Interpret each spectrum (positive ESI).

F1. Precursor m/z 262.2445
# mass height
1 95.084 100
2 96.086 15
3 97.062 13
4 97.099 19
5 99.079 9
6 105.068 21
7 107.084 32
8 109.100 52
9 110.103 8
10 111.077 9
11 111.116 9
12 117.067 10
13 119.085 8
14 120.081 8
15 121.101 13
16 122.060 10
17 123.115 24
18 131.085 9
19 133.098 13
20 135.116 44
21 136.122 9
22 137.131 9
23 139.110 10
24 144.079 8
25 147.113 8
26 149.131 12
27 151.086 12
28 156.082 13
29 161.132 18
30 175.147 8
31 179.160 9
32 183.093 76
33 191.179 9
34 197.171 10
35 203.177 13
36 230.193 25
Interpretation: Formula: undetermined. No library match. It comes off at 6.9 min.

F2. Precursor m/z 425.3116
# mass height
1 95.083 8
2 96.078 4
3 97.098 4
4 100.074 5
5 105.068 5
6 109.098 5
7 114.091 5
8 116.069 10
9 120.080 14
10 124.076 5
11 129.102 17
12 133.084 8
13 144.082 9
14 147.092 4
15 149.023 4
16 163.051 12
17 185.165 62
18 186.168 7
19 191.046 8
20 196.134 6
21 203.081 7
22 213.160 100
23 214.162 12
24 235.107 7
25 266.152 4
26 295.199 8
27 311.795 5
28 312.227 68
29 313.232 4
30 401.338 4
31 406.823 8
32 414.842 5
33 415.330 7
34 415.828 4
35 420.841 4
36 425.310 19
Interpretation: The ion at 213.160 would be the monomer if this is a proton-bound dimer. Small ions: 124.076 C7H10NO+, 116.069 C5H10NO2+. Formula: undetermined. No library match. It comes off at 6.9 min.

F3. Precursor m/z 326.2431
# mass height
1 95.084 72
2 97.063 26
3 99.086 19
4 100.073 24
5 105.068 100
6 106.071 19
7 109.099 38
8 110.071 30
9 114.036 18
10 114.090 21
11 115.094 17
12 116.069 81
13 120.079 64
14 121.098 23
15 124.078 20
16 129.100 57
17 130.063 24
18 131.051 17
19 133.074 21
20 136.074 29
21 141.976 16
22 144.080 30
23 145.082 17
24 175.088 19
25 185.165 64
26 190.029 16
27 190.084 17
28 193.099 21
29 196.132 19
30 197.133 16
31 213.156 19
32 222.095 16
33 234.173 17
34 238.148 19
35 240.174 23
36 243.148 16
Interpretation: Small ions: 116.069 C5H10NO2+. Tentative formulas, best first: C17H32N3O3+ (score 0.36, explains 85%); C15H37NO4P+ (score 0.16, explains 64%). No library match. It comes off at 6.9 min.

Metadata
Sample origin: Xenorhabdus
MS platform: impact
Preparation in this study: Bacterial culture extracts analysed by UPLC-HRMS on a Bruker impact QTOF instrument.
Study: Xenorhabdus Photorhabdus GoetheUni
Repository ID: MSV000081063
